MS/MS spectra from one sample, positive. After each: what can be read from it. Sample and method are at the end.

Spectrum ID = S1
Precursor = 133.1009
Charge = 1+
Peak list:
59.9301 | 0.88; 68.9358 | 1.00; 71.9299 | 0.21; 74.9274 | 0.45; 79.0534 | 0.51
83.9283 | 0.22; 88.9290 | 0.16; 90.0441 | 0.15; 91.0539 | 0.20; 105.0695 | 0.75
The ion is C10H13+. Much of the strong signal is not assigned to this ion. RT = 10.1 min

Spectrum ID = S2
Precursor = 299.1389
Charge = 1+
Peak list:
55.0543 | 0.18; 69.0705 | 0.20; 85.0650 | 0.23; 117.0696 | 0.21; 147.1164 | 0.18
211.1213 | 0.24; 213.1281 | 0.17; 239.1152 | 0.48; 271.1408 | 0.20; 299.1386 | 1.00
C17H19N2O3+; most likely C17H18N2O3 as [M+H]+. No structure assigned. RT = 10.1 min

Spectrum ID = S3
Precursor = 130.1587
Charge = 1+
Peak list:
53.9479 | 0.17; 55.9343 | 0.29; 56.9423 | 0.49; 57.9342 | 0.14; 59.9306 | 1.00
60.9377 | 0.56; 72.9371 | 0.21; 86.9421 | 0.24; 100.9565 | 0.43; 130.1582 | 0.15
Tentative composition C8H20N+. Much of the strong signal is not assigned to this ion. RT = 10.1 min

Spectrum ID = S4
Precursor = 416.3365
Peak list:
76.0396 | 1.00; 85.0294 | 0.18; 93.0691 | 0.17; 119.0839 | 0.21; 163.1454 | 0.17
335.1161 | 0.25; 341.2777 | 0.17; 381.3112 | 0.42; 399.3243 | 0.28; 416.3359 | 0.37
Tentative composition C23H46NO5+. This spectrum alone may not be enough to confirm it. RT = 10.1 min

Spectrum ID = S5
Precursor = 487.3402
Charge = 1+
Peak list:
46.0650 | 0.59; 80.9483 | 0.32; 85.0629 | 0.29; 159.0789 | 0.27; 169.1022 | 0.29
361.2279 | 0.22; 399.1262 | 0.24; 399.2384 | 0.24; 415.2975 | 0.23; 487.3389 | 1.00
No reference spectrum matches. No confident formula. By mass alone: 169.1022 C13H13+, 46.0650 C2H8N+. RT = 10.1 min

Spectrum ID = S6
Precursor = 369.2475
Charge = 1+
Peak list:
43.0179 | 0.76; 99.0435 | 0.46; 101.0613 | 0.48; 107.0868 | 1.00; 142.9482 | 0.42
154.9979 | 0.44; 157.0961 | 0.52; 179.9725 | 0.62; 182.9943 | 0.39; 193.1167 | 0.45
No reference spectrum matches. No confident formula. By mass alone: 43.0179 C2H3O+. RT = 10.1 min

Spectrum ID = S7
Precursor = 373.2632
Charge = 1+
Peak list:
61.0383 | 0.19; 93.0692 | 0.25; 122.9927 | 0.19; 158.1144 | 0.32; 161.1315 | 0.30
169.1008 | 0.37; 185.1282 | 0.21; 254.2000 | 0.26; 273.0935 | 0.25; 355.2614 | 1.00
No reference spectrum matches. No confident formula. By mass alone: 169.1008 C13H13+, 93.0692 C7H9+. RT = 10.2 min

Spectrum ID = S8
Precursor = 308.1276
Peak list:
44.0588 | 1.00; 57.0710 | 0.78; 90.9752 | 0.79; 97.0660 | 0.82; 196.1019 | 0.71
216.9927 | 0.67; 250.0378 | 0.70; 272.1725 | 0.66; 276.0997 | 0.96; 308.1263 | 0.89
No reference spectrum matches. No confident formula. Neutral losses: CH4O to 276.0997. By mass alone: 57.0710 C4H9+. RT = 10.2 min

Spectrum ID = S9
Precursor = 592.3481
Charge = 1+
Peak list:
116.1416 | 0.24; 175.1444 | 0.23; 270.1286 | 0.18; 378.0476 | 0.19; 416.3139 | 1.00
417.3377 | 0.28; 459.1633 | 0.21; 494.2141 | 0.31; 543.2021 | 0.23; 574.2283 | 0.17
Tentative composition C32H50NO9+. RT = 10.2 min

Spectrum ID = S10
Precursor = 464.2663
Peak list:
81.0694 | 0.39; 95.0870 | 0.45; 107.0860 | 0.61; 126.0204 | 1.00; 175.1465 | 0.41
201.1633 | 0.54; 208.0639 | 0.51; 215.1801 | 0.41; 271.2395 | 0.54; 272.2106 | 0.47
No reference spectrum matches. No confident formula. By mass alone: 107.0860 C8H11+, 81.0694 C6H9+. RT = 10.2 min

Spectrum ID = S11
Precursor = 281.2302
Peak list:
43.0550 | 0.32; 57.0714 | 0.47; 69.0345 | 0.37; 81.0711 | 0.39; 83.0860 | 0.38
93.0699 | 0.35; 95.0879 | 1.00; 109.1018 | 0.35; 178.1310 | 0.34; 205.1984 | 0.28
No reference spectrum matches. No confident formula. By mass alone: 109.1018 C8H13+, 93.0699 C7H9+, 83.0860 C6H11+, 69.0345 C4H5O+, 43.0550 C3H7+. RT = 10.2 min

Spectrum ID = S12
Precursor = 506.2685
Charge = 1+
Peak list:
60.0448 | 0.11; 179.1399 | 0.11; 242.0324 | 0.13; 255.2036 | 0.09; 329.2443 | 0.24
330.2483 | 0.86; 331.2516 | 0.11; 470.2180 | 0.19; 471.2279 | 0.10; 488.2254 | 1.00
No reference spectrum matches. No confident formula. By mass alone: 60.0448 C2H6NO+. RT = 10.3 min

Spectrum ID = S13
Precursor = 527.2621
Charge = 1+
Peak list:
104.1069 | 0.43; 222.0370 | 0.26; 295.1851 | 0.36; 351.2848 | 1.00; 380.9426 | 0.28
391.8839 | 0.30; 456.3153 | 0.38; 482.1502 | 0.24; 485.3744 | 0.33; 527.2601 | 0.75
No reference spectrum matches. No confident formula. By mass alone: 104.1069 C5H14NO+. Often a marker: 104.1069 (choline); isomers are possible. RT = 10.3 min

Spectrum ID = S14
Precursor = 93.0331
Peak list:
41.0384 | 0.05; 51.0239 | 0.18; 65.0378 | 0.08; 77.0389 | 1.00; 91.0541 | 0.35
The ion is C6H5O+. RT = 10.3 min

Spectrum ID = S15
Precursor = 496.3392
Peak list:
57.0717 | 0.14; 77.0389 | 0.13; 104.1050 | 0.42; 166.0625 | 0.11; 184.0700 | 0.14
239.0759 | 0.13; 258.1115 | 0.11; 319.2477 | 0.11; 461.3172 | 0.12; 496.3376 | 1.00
Tentative composition C24H51NO7P+. RT = 10.3 min

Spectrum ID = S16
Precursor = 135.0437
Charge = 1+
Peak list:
43.0180 | 0.08 [C2H3O+ (C6H4O lost)]; 57.0704 | 0.08; 65.0389 | 1.00 [C5H5+ (C3H2O2 lost)]; 67.0295 | 0.08; 77.0385 | 0.23 [C6H5+ (C2H2O2 lost)]
79.0533 | 0.22 [C6H7+ (C2O2 lost)]; 91.0543 | 0.15 [C7H7+ (CO2 lost)]; 92.9044 | 0.07; 93.0707 | 0.14; 105.0713 | 0.13
Tentative composition C8H7O2+. Possibly formed in the source. RT = 10.3 min

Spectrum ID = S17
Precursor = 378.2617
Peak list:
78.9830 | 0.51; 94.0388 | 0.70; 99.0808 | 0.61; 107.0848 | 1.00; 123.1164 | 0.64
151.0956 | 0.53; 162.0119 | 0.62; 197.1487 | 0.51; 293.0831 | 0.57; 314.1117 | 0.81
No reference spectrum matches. No confident formula. By mass alone: 123.1164 C9H15+. RT = 10.3 min

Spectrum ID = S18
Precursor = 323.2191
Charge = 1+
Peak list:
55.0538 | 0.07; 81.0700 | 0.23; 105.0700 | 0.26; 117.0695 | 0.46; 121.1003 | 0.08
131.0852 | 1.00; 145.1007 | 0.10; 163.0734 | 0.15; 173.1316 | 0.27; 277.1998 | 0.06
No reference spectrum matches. No confident formula. By mass alone: 145.1007 C11H13+, 131.0852 C10H11+, 117.0695 C9H9+, 105.0700 C8H9+, 81.0700 C6H9+, 55.0538 C4H7+. RT = 10.3 min

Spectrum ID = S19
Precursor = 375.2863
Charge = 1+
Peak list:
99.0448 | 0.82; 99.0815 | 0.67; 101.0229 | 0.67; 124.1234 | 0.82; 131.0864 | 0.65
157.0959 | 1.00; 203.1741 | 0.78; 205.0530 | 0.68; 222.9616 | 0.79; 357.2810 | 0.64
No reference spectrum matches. Tentative formulas, best first: C19H39N2O5+, score 0.18. By mass alone: 131.0864 C10H11+, 101.0229 C4H5O3+, 99.0815 C6H11O+, 99.0448 C5H7O2+. RT = 10.4 min

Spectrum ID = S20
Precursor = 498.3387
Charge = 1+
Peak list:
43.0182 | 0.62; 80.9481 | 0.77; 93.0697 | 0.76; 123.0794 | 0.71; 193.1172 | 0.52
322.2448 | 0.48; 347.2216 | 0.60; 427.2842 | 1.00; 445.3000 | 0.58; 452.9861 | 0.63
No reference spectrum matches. No confident formula. By mass alone: 93.0697 C7H9+, 43.0182 C2H3O+. RT = 10.4 min

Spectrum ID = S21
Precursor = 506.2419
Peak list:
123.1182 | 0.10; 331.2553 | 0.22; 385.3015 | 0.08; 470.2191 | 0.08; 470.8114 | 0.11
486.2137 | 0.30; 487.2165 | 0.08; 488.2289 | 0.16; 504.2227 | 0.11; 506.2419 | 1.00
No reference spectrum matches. No confident formula. Neutral losses: H2O to 488.2289, 2 H2O to 470.2191. RT = 10.4 min

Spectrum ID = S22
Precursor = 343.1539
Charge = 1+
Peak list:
45.0349 | 0.11; 92.9985 | 0.11; 105.0326 | 0.66 [C7H5O+]; 141.1006 | 0.12; 161.1305 | 0.16
163.0741 | 1.00 [C10H11O2+]; 169.0846 | 0.11 [C9H13O3+]; 177.0528 | 0.28; 200.0370 | 0.11; 240.2304 | 0.15
Tentatively Di(propylene glycol) dibenzoate, CC(COCC(C)OC(=O)c1ccccc1)OC(=O)c1ccccc1 (C20H22O5, [M+H]+). RT = 10.4 min.
Structure candidates for C20H22O5 [M+H]+, most likely first: Di(propylene glycol) dibenzoate, CC(COCC(C)OC(=O)c1ccccc1)OC(=O)c1ccccc1: 54%; 3-(3-benzoyloxypropoxy)propyl benzoate, O=C(OCCCOCCCOC(=O)c1ccccc1)c1ccccc1: 14%; 2-(2-benzoyloxypropoxy)propyl benzoate, CC(COC(=O)c1ccccc1)OCC(C)OC(=O)c1ccccc1: 5%; something else: 27%

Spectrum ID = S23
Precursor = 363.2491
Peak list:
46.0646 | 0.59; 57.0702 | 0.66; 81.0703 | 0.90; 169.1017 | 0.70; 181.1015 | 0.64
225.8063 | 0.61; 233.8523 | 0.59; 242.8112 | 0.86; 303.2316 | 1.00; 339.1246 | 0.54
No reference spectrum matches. No confident formula. By mass alone: 81.0703 C6H9+, 57.0702 C4H9+, 46.0646 C2H8N+. RT = 10.4 min

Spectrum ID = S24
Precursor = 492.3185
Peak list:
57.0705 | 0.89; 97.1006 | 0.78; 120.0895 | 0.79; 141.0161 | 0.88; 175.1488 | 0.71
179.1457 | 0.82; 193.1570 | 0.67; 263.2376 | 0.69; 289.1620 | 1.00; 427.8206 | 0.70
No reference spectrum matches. No confident formula. By mass alone: 97.1006 C7H13+, 57.0705 C4H9+. RT = 10.4 min

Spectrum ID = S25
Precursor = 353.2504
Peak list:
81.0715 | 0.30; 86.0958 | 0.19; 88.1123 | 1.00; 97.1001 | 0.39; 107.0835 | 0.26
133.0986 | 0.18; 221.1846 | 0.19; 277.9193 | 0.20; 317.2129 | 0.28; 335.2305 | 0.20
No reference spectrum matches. No confident formula. By mass alone: 97.1001 C7H13+, 88.1123 C5H14N+, 86.0958 C5H12N+. Often a marker: 86.0958 (leucine or isoleucine immonium); isomers are possible. RT = 10.5 min

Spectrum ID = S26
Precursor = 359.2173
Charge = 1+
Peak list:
46.0658 | 0.55; 81.0702 | 0.59 [C6H9+]; 95.0850 | 0.23 [C7H11+]; 109.1016 | 0.42 [C8H13+]; 131.0830 | 0.27
177.0867 | 0.74; 187.1447 | 0.20; 207.0986 | 0.55 [C10H16NaO3+]; 262.2556 | 1.00; 359.2166 | 0.62 [C20H32NaO4+ precursor]
Tentative composition C20H32NaO4+. This scan alone may not settle the call. RT = 10.5 min.
Structure candidates for C20H32O4 [M+Na]+, most likely first: Prostaglandin A1, CCCCCC(O)C=CC1C=CC(=O)C1CCCCCCC(=O)O: 21%; PGB1, CCCCCC(O)C=CC1=C(CCCCCCC(=O)O)C(=O)CC1: 9%; something else: 70%

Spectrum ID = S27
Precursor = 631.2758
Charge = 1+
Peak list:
217.0324 | 0.37; 295.1081 | 0.25 [C17H15N2O3+]; 462.2004 | 0.44 [C26H28N3O5+]; 476.1875 | 0.35 [C31H26NO4+]; 478.1958 | 0.30 [C26H28N3O6+]
480.2077 | 0.78 [C33H26N3O+]; 492.2234 | 0.25; 494.2309 | 0.77; 581.2382 | 1.00 [C33H33N4O6+ (CH6O2 lost)]; 599.2487 | 0.77 [C33H35N4O7+ (CH4O lost)]
Tentative composition C34H39N4O8+. RT = 10.5 min

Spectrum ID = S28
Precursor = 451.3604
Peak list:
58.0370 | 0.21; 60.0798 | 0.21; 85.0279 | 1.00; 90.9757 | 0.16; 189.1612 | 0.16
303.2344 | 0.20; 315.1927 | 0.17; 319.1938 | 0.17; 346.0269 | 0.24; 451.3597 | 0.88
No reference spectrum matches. No confident formula. By mass alone: 85.0279 C4H5O2+, 60.0798 C3H10N+. Often a marker: 85.0279 (the acylcarnitine marker); isomers are possible. RT = 10.5 min

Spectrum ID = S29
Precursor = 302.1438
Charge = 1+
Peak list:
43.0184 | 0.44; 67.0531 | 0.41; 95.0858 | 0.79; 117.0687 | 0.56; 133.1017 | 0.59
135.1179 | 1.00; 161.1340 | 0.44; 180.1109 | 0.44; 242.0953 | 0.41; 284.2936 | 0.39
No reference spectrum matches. No confident formula. By mass alone: 133.1017 C10H13+, 95.0858 C7H11+, 43.0184 C2H3O+. RT = 10.5 min

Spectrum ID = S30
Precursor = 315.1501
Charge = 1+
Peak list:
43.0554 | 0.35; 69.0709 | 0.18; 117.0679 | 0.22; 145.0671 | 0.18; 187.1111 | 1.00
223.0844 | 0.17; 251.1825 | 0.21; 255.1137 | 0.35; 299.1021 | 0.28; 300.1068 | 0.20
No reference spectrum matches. No confident formula. By mass alone: 69.0709 C5H9+. RT = 10.6 min

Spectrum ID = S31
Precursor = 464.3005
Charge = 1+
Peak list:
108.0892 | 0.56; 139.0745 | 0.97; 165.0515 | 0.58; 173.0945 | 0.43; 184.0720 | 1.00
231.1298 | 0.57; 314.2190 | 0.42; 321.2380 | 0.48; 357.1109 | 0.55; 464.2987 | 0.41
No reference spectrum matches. No confident formula. RT = 10.6 min

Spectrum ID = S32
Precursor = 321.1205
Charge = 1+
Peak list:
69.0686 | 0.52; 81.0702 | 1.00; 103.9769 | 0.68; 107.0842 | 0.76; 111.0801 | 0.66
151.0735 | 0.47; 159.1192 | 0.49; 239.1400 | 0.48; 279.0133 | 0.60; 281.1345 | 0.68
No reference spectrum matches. No confident formula. By mass alone: 81.0702 C6H9+, 69.0686 C5H9+. RT = 10.6 min

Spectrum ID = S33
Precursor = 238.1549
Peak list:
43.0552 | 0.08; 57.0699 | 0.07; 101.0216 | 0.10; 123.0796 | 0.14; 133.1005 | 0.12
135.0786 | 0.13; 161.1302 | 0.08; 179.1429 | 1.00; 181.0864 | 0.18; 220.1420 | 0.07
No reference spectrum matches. Tentative formulas, best first: C12H20N3O2+, score 0.79. Assuming C12H20N3O2+: fragments: 133.1005 C10H13+, 123.0796 C8H11O+, 57.0699 C4H9+, 43.0552 C3H7+. RT = 10.6 min

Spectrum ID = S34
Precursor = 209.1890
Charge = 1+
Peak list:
43.0544 | 0.80 [C3H7+]; 55.0548 | 0.27 [C4H7+]; 57.0707 | 0.88 [C4H9+]; 67.0551 | 1.00 [C5H7+]; 73.0646 | 0.39 [C4H9O+]
81.0686 | 0.31 [C6H9+]; 83.0853 | 0.38 [C6H11+]; 85.0646 | 0.42 [C5H9O+]; 95.0859 | 0.47 [C7H11+]; 109.1022 | 0.31 [C8H13+]
Tentative composition C14H25O+. RT = 10.6 min

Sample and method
Species: Homo sapiens
Instrument: 6545 Q-TOF LC/MS
Method: reversed-phase LC
Dose: 5 uL injection
Dataset: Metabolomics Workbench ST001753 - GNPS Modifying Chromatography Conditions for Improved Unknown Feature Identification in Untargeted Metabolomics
Keywords: GNPS
